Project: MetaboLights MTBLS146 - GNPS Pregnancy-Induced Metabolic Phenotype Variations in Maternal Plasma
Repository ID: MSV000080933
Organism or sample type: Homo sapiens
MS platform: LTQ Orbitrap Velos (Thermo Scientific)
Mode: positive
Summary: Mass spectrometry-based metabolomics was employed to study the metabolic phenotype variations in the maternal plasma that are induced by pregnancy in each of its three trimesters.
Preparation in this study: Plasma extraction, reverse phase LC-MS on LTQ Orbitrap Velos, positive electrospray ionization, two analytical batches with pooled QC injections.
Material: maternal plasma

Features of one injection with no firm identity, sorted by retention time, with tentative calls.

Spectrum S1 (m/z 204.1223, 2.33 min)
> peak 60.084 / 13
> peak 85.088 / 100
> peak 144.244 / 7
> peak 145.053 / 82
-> The ion is C9H18NO4+. A better scan would help confirm this. (p = 0.94)

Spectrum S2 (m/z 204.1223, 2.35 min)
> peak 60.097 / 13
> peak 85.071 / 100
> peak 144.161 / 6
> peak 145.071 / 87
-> The ion is C9H18NO4+. A better scan would help confirm this. Much of the strong signal is not assigned to this ion.

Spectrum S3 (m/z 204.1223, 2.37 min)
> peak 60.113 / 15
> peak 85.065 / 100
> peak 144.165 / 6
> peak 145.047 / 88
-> Best ion formula, uncertain: C9H18NO4+. Much of the strong signal is not assigned to this ion.

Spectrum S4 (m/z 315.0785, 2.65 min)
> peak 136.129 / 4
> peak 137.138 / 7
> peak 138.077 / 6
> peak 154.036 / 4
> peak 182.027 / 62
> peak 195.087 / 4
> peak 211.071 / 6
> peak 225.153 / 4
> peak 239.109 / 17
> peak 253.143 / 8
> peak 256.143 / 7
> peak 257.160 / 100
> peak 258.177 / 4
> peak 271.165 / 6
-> Best ion formula, uncertain: C10H16N2NaO8+. A better scan would help confirm this. Much of the strong signal is not assigned to this ion.

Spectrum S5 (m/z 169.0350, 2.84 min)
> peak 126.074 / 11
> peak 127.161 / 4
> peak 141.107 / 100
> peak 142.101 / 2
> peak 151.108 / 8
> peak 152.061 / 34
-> Best ion formula, uncertain: C5H5N4O3+. A better scan would help confirm this. Much of the strong signal is not assigned to this ion.

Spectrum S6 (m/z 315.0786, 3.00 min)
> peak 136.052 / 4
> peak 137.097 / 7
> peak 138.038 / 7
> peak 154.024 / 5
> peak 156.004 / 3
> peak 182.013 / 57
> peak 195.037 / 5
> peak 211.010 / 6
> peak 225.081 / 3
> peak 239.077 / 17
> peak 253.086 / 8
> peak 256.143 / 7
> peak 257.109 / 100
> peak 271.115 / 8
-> Best ion formula, uncertain: C10H16N2NaO8+. A better scan would help confirm this. Much of the strong signal is not assigned to this ion.

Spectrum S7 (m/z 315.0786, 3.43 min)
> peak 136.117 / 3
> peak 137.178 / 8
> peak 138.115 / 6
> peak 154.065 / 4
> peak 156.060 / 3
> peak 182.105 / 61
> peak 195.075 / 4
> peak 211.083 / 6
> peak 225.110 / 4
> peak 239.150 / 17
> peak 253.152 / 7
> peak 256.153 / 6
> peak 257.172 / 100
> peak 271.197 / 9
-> Best ion formula, uncertain: C10H16N2NaO8+. A better scan would help confirm this. Much of the strong signal is not assigned to this ion.

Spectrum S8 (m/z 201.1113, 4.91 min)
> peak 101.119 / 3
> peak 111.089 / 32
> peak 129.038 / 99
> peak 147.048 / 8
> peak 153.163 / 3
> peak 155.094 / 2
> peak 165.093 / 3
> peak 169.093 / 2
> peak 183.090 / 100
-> Best ion formula, uncertain: C10H17O4+. A better scan would help confirm this. Much of the strong signal is not assigned to this ion.
